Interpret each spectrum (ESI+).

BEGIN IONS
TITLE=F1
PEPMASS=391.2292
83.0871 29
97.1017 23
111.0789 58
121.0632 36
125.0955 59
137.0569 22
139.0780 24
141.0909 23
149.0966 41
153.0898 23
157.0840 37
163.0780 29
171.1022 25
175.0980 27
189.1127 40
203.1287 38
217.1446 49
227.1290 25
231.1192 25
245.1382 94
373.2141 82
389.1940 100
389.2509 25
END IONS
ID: Composition C20H33F2O5+; not identified further. Retention time: 268 s.
Assigned peaks: m/z 245.1382 C12H21O5+; m/z 231.1192 C12H17F2O2+; m/z 217.1446 C11H21O4+; m/z 203.1287 C10H19O4+; m/z 189.1127 C9H17O4+; m/z 175.0980 C8H15O4+; m/z 171.1022 C9H15O3+; m/z 163.0780 C7H12FO3+; m/z 157.0840 C9H11F2+; m/z 153.0898 C9H13O2+; m/z 141.0909 C8H13O2+; m/z 139.0780 C5H12FO3+; m/z 125.0955 C8H13O+; m/z 121.0632 C8H9O+; m/z 111.0789 C7H11O+; m/z 97.1017 C7H13+; m/z 83.0871 C6H11+

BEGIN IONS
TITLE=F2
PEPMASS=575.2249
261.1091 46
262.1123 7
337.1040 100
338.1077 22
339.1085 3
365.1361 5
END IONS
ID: Best ion formula, uncertain: C31H36NaO9+. Retention time: 273 s.
Assigned peaks: m/z 261.1091 C13H18NaO4+

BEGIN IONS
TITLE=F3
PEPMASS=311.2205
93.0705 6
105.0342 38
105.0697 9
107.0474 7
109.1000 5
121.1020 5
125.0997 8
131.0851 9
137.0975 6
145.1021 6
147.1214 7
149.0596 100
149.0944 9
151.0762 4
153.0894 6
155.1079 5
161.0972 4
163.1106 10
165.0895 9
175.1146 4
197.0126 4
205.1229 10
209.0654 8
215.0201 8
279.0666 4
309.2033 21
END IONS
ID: Best ion formula, uncertain: C18H31O4+. Retention time: 274 s.
Assigned peaks: m/z 165.0895 C10H13O2+; m/z 163.1106 C11H15O+; m/z 161.0972 C11H13O+; m/z 155.1079 C9H15O2+; m/z 153.0894 C9H13O2+; m/z 151.0762 C9H11O2+; m/z 149.0596 C9H9O2+; m/z 145.1021 C11H13+; m/z 137.0975 C9H13O+; m/z 131.0851 C10H11+; m/z 121.1020 C9H13+; m/z 109.1000 C8H13+; m/z 105.0697 C8H9+; m/z 105.0342 C7H5O+; m/z 93.0705 C7H9+

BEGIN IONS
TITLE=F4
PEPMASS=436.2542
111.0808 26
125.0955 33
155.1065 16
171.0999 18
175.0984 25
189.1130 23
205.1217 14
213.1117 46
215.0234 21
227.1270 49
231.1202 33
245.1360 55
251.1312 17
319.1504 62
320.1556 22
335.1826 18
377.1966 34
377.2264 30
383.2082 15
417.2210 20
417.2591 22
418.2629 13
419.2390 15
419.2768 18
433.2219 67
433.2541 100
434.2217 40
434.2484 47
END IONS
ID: Composition C20H38NO9+; not identified further. This scan alone may not settle the call. Retention time: 275 s.

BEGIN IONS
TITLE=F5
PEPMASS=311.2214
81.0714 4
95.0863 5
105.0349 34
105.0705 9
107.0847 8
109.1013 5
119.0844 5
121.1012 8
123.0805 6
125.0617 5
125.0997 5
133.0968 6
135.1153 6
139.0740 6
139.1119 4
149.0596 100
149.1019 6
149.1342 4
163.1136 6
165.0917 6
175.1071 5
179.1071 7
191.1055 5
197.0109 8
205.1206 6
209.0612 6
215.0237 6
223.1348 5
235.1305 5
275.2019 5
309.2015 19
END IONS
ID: Best ion formula, uncertain: C18H31O4+. Retention time: 277 s.
Assigned peaks: m/z 275.2019 C18H27O2+ loss of 2 H2O; m/z 223.1348 C13H19O3+ loss of C5H12O; m/z 179.1071 C11H15O2+; m/z 165.0917 C10H13O2+; m/z 163.1136 C11H15O+; m/z 149.1342 C11H17+; m/z 149.0596 C9H9O2+; m/z 139.1119 C9H15O+; m/z 139.0740 C8H11O2+; m/z 135.1153 C10H15+; m/z 125.0617 C7H9O2+; m/z 123.0805 C8H11O+; m/z 121.1012 C9H13+; m/z 119.0844 C9H11+; m/z 109.1013 C8H13+; m/z 107.0847 C8H11+; m/z 105.0705 C8H9+; m/z 105.0349 C7H5O+; m/z 95.0863 C7H11+; m/z 81.0714 C6H9+

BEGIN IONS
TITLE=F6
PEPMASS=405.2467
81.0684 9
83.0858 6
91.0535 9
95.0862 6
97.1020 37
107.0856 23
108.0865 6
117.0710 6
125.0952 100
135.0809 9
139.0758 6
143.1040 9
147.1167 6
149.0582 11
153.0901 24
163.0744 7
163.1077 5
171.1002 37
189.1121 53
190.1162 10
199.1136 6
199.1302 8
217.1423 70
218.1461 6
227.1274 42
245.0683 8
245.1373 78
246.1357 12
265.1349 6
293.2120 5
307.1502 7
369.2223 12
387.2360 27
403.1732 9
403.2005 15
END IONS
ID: Best ion formula, uncertain: C20H37O8+. Retention time: 279 s.
Assigned peaks: m/z 387.2360 C20H35O7+ loss of H2O; m/z 293.2120 C18H29O3+; m/z 245.1373 C12H21O5+; m/z 227.1274 C12H19O4+; m/z 217.1423 C11H21O4+; m/z 199.1136 C14H15O+; m/z 189.1121 C9H17O4+; m/z 171.1002 C9H15O3+; m/z 163.0744 C10H11O2+; m/z 153.0901 C9H13O2+; m/z 149.0582 C9H9O2+; m/z 147.1167 C11H15+; m/z 139.0758 C8H11O2+; m/z 135.0809 C9H11O+; m/z 125.0952 C8H13O+; m/z 117.0710 C9H9+; m/z 107.0856 C8H11+; m/z 97.1020 C7H13+; m/z 95.0862 C7H11+; m/z 91.0535 C7H7+; m/z 83.0858 C6H11+; m/z 81.0684 C6H9+

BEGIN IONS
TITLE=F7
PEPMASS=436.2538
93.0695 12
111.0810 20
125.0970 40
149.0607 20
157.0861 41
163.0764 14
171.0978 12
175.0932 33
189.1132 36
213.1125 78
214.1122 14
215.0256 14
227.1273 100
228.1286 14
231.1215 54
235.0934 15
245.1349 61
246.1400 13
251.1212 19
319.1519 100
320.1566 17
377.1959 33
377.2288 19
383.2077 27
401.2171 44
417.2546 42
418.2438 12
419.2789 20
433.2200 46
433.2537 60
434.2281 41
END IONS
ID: Best ion formula, uncertain: C20H38NO9+. Retention time: 280 s.
Assigned peaks: m/z 418.2438 C20H36NO8+ loss of H2O; m/z 401.2171 C20H33O8+ loss of H2O + NH3; m/z 383.2077 C20H31O7+ loss of 2 H2O + NH3; m/z 319.1519 C18H23O5+; m/z 231.1215 C11H19O5+; m/z 227.1273 C12H19O4+; m/z 213.1125 C11H17O4+; m/z 189.1132 C9H17O4+; m/z 163.0764 C10H11O2+; m/z 157.0861 C8H13O3+; m/z 149.0607 C9H9O2+; m/z 125.0970 C8H13O+; m/z 111.0810 C7H11O+; m/z 93.0695 C7H9+

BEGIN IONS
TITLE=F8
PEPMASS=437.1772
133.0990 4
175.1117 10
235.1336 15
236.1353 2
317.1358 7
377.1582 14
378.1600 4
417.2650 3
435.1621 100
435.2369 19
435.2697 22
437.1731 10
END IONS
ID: C20H30NaO9+; most likely C20H30O9 as [M+Na]+. No structure assigned. Retention time: 286 s.

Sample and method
Sample origin: Homo sapiens
Instrument: maXis
Preparation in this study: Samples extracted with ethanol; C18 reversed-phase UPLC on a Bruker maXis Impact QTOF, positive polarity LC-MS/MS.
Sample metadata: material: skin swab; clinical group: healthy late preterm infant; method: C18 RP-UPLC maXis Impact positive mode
